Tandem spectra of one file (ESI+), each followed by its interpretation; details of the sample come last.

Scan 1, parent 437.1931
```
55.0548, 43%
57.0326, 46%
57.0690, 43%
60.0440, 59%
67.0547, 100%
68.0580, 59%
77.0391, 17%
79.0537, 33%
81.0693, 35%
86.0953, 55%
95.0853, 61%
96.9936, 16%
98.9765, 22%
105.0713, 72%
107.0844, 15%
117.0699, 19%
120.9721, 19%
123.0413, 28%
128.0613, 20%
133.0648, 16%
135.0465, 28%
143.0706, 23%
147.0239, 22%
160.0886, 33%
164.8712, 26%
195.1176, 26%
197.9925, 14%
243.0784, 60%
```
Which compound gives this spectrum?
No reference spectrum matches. No formula scored well. By mass alone: 143.0706 C7H11O3+, 117.0699 C9H9+, 95.0853 C7H11+, 81.0693 C6H9+, 79.0537 C6H7+, 77.0391 C6H5+, 67.0547 C5H7+, 60.0440 C2H6NO+, 57.0690 C4H9+, 57.0326 C3H5O+, 55.0548 C4H7+. It comes off at 2.3 min.

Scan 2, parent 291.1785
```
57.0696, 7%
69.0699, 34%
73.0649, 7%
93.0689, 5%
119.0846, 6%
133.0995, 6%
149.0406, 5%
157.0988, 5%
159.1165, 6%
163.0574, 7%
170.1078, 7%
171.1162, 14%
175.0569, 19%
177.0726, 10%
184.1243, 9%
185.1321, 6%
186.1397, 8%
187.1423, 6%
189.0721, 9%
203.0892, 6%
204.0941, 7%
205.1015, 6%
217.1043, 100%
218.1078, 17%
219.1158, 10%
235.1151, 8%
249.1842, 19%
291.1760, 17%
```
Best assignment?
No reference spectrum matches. Ranked ion formulas (unconfirmed): C18H27OS+, score 0.30. By mass alone: 171.1162 C13H15+, 159.1165 C12H15+, 119.0846 C9H11+, 73.0649 C4H9O+, 69.0699 C5H9+, 57.0696 C4H9+. It comes off at 2.3 min.

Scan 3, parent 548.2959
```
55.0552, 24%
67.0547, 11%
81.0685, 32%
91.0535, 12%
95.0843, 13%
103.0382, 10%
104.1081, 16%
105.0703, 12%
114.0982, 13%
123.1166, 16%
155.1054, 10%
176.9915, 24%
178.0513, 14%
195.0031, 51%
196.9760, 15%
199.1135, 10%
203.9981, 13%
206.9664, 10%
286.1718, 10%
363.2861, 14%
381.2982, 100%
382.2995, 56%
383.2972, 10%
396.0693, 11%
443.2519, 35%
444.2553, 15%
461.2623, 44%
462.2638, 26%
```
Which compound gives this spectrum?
Tentatively the lipid LPS 18:0 (C24H48NO9P, [M+Na]+). It comes off at 2.3 min.
Annotated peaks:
67.0547 C5H7+
91.0535 C7H7+
103.0382 C4H7O3+
105.0703 C8H9+
123.1166 C9H15+
176.9915 C3H7NaO5P+
195.0031 C3H9NaO6P+
206.9664 C3H5NaO7P+
363.2861 C21H40NaO3+
443.2519 C21H41NaO6P+
461.2623 C21H43NaO7P+ (loss of C3H5NO2)
462.2638 C22H41NO7P+ (loss of C2H7NaO2)

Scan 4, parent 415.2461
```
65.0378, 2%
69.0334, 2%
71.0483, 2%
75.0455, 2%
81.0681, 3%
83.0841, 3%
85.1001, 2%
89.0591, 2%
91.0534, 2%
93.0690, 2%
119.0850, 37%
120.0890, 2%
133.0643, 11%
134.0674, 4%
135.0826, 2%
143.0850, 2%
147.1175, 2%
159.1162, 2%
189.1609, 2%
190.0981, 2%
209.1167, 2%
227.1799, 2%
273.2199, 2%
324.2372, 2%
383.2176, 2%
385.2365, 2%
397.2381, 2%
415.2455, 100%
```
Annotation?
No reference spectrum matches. Ranked ion formulas (unconfirmed): C23H36NaO5+, score 0.39. By mass alone: 159.1162 C12H15+, 147.1175 C11H15+, 143.0850 C11H11+, 119.0850 C9H11+, 93.0690 C7H9+, 91.0534 C7H7+, 89.0591 C4H9O2+, 65.0378 C5H5+. It comes off at 2.3 min.

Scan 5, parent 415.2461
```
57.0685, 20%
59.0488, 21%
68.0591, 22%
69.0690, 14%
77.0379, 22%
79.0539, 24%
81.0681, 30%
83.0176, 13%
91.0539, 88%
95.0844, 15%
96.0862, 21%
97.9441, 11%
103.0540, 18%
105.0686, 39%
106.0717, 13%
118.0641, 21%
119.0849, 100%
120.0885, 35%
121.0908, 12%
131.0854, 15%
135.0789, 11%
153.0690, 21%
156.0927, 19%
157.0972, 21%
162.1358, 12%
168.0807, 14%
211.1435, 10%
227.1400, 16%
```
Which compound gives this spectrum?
Best ion formula, uncertain: C23H36NaO5+. It comes off at 2.3 min.
Annotated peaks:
59.0488 C3H7O+
69.0690 C5H9+
77.0379 C6H5+
79.0539 C6H7+
91.0539 C7H7+
103.0540 C8H7+
119.0849 C9H11+
131.0854 C10H11+
135.0789 C7H12NaO+
153.0690 C12H9+
156.0927 C12H12+•
227.1400 C14H20NaO+

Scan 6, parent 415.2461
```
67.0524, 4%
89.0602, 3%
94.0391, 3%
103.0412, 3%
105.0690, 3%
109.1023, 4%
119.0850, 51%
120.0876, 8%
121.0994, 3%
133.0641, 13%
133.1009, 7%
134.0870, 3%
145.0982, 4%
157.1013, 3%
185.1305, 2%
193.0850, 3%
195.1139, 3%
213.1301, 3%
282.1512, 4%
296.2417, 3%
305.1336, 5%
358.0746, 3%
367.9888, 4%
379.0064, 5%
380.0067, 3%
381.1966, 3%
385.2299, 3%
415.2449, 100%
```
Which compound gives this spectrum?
Best ion formula, uncertain: C23H36NaO5+. It comes off at 2.3 min.
Annotated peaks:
105.0690 C8H9+
119.0850 C9H11+
133.0641 C9H9O+
133.1009 C10H13+
157.1013 C12H13+
193.0850 C11H13O3+
415.2449 C23H36NaO5+ precursor

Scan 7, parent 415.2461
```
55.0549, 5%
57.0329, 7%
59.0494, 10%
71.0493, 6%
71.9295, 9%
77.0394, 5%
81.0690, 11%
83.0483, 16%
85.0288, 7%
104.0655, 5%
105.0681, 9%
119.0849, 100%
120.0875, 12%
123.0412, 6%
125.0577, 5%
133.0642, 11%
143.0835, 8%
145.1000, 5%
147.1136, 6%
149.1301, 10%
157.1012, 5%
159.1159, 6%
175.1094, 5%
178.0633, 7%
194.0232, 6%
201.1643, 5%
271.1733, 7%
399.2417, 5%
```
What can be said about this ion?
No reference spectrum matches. No formula scored well. By mass alone: 159.1159 C12H15+, 157.1012 C12H13+, 119.0849 C9H11+, 85.0288 C4H5O2+, 81.0690 C6H9+, 77.0394 C6H5+, 71.0493 C4H7O+, 59.0494 C3H7O+, 57.0329 C3H5O+, 55.0549 C4H7+. It comes off at 2.4 min.

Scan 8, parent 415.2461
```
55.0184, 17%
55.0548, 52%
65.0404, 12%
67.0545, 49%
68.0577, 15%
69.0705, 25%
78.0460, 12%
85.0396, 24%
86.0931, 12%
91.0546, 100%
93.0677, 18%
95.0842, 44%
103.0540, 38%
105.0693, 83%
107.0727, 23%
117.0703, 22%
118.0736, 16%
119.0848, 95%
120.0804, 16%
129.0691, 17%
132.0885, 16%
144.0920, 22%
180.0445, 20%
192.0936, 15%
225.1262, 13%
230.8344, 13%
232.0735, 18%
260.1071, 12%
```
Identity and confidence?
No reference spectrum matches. No formula scored well. By mass alone: 129.0691 C10H9+, 120.0804 C8H10N+, 119.0848 C9H11+, 117.0703 C9H9+, 105.0693 C8H9+, 103.0540 C8H7+, 91.0546 C7H7+, 85.0396 C3H5N2O+, 69.0705 C5H9+, 67.0545 C5H7+, 55.0548 C4H7+, 55.0184 C3H3O+. It comes off at 2.4 min.

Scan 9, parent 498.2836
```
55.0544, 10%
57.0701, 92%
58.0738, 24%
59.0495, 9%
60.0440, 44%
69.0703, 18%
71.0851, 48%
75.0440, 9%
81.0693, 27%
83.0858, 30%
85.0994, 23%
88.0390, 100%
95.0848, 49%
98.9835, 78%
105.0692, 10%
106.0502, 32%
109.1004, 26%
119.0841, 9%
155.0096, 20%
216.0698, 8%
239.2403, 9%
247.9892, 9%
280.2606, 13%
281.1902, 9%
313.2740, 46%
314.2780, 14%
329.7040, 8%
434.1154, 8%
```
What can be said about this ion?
Tentatively the lipid LPS 16:0 (C22H44NO9P, [M+H]+). It comes off at 2.4 min.
Annotated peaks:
55.0544 C4H7+
57.0701 C4H9+
59.0495 C3H7O+
60.0440 C2H6NO+
69.0703 C5H9+
71.0851 C5H11+
75.0440 C3H7O2+
81.0693 C6H9+
83.0858 C6H11+
88.0390 C3H6NO2+
95.0848 C7H11+
98.9835 H4O4P+
105.0692 C8H9+
106.0502 C3H8NO3+
109.1004 C8H13+
155.0096 C3H8O5P+
313.2740 C19H37O3+

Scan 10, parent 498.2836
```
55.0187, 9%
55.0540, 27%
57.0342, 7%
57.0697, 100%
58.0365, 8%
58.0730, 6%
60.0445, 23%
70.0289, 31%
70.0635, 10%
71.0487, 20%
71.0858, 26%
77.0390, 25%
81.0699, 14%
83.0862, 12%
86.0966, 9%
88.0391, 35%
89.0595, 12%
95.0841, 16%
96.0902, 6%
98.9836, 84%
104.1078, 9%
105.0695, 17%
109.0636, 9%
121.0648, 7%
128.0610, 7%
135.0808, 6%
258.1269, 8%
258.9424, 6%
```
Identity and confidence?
Likely the lipid LPS 16:0 (C22H44NO9P, [M+H]+). This scan alone may not settle the call. It comes off at 2.4 min.
Annotated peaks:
55.0187 C3H3O+
55.0540 C4H7+
57.0342 C3H5O+
57.0697 C4H9+
60.0445 C2H6NO+
70.0289 C3H4NO+
71.0487 C4H7O+
71.0858 C5H11+
77.0390 C6H5+
81.0699 C6H9+
83.0862 C6H11+
86.0966 C5H12N+
88.0391 C3H6NO2+
89.0595 C4H9O2+
98.9836 H4O4P+
104.1078 C5H14NO+
105.0695 C8H9+
121.0648 C8H9O+
135.0808 C9H11O+
258.1269 C19H16N+

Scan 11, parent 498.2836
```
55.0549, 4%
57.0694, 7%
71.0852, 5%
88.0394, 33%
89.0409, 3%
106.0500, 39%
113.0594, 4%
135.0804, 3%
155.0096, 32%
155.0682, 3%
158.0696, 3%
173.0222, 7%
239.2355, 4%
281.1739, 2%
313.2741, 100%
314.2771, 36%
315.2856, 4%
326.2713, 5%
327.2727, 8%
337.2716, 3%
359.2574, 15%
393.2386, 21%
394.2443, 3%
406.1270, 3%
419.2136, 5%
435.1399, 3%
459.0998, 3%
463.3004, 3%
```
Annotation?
Likely the lipid LPS 16:0 (C22H44NO9P, [M+H]+). It comes off at 2.4 min.
Annotated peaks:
55.0549 C4H7+
57.0694 C4H9+
71.0852 C5H11+
88.0394 C3H6NO2+
106.0500 C3H8NO3+
155.0096 C3H8O5P+
239.2355 C16H31O+
313.2741 C19H37O3+
393.2386 C19H38O6P+

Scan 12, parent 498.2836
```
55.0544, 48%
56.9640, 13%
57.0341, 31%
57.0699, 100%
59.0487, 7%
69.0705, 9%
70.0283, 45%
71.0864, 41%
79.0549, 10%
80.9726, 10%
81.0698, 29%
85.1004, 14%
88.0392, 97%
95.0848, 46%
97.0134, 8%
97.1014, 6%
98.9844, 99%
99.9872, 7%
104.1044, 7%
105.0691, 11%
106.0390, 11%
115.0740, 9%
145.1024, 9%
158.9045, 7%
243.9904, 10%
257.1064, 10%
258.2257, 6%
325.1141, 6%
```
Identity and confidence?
Best ion formula, uncertain: C22H45NO9P+. It comes off at 2.4 min.
Annotated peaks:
55.0544 C4H7+
57.0341 C3H5O+
57.0699 C4H9+
59.0487 C3H7O+
69.0705 C5H9+
70.0283 C3H4NO+
71.0864 C5H11+
79.0549 C6H7+
80.9726 H2O3P+
81.0698 C6H9+
85.1004 C6H13+
88.0392 C3H6NO2+
95.0848 C7H11+
97.0134 CH5O5+
97.1014 C7H13+
98.9844 H4O4P+
105.0691 C8H9+

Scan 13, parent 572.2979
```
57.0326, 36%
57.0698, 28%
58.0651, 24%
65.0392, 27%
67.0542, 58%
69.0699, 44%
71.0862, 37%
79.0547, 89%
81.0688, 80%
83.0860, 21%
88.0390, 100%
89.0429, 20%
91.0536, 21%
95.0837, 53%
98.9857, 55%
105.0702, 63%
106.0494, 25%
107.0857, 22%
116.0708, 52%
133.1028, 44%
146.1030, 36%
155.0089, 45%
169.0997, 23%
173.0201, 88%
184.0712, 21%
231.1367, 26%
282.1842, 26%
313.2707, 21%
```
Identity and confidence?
Tentatively the lipid LPS 22:5 (C28H46NO9P, [M+H]+). This scan alone may not settle the call. It comes off at 2.4 min.
Annotated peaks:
57.0326 C3H5O+
57.0698 C4H9+
58.0651 C3H8N+
65.0392 C5H5+
67.0542 C5H7+
69.0699 C5H9+
71.0862 C5H11+
79.0547 C6H7+
83.0860 C6H11+
88.0390 C3H6NO2+
91.0536 C7H7+
105.0702 C8H9+
106.0494 C3H8NO3+
107.0857 C8H11+
116.0708 C5H10NO2+
169.0997 C6H18O3P+
173.0201 C3H10O6P+
231.1367 C15H19O2+

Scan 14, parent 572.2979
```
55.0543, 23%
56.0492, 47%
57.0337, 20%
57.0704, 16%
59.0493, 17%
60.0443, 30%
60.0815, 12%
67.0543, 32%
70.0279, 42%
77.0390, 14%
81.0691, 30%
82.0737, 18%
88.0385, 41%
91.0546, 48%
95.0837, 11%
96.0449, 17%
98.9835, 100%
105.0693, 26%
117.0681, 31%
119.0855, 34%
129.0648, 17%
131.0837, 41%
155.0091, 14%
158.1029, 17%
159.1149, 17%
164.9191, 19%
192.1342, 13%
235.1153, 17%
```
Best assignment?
Tentatively the lipid LPS 22:5 (C28H46NO9P, [M+H]+). This scan alone may not settle the call. It comes off at 2.4 min.
Annotated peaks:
55.0543 C4H7+
56.0492 C3H6N+
57.0337 C3H5O+
57.0704 C4H9+
59.0493 C3H7O+
60.0443 C2H6NO+
60.0815 C3H10N+
67.0543 C5H7+
70.0279 C3H4NO+
77.0390 C6H5+
81.0691 C6H9+
88.0385 C3H6NO2+
91.0546 C7H7+
96.0449 C5H6NO+
98.9835 H4O4P+
105.0693 C8H9+
119.0855 C9H11+

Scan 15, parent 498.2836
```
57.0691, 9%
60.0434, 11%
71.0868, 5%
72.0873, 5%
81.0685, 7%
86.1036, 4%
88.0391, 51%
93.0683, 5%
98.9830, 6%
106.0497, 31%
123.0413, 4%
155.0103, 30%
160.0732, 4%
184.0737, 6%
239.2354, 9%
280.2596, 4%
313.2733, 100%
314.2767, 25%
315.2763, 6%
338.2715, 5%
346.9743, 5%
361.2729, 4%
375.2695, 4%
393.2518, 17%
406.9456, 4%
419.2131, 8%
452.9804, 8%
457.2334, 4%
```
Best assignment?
Tentatively the lipid LPS 16:0 (C22H44NO9P, [M+H]+). It comes off at 2.4 min.
Annotated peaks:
57.0691 C4H9+
88.0391 C3H6NO2+
106.0497 C3H8NO3+
155.0103 C3H8O5P+
184.0737 C5H15NO4P+
313.2733 C19H37O3+
393.2518 C22H35NO5+•

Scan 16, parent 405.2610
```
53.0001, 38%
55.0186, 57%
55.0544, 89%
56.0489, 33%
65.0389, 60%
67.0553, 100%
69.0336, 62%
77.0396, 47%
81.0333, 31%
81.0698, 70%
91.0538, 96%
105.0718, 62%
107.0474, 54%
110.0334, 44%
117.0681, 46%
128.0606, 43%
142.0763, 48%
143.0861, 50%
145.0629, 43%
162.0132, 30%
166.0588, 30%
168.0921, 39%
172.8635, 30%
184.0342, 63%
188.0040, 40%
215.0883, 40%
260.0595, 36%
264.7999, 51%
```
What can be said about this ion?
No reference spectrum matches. No formula scored well. By mass alone: 143.0861 C11H11+, 91.0538 C7H7+, 81.0698 C6H9+, 69.0336 C4H5O+, 65.0389 C5H5+, 56.0489 C3H6N+, 55.0544 C4H7+, 55.0186 C3H3O+. It comes off at 2.4 min.

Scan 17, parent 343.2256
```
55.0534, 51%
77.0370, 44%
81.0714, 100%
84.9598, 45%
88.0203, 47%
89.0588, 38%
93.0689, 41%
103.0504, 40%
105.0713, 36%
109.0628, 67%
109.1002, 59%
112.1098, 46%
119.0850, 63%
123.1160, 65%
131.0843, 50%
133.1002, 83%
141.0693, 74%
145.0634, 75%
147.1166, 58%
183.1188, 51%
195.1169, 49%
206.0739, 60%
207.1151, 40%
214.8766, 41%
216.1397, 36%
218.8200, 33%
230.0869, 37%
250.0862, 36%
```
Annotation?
Composition C22H31O3+; not identified further. This scan alone may not settle the call. It comes off at 2.5 min.

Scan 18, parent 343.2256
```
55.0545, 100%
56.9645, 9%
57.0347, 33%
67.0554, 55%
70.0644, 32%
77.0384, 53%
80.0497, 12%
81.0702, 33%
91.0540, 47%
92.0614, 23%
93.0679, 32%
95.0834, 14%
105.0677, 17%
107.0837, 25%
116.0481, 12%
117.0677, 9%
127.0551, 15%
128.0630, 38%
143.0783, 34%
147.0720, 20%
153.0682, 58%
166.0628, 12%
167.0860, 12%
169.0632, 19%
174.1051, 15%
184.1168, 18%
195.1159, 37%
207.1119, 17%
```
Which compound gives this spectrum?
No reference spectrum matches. No formula scored well. By mass alone: 91.0540 C7H7+, 81.0702 C6H9+, 80.0497 C5H6N+, 77.0384 C6H5+, 70.0644 C4H8N+, 55.0545 C4H7+. It comes off at 2.5 min.

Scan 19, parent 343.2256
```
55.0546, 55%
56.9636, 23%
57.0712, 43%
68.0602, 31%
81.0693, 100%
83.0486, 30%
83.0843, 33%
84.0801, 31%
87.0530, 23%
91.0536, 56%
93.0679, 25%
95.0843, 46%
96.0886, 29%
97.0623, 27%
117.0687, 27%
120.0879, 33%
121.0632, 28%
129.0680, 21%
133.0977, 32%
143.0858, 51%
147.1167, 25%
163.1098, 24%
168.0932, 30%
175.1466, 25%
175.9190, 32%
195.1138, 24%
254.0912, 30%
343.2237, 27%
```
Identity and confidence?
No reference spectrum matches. No formula scored well. By mass alone: 147.1167 C11H15+, 143.0858 C11H11+, 91.0536 C7H7+, 84.0801 C5H10N+, 81.0693 C6H9+, 55.0546 C4H7+. It comes off at 2.5 min.

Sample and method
Source: Tunicata
Acquired on: 6545 Q-TOF LC/MS
Preparation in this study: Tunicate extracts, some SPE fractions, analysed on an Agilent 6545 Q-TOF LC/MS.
Method: Agilent 6545 Q-TOF LC/MS
Material: tunicate
Dataset: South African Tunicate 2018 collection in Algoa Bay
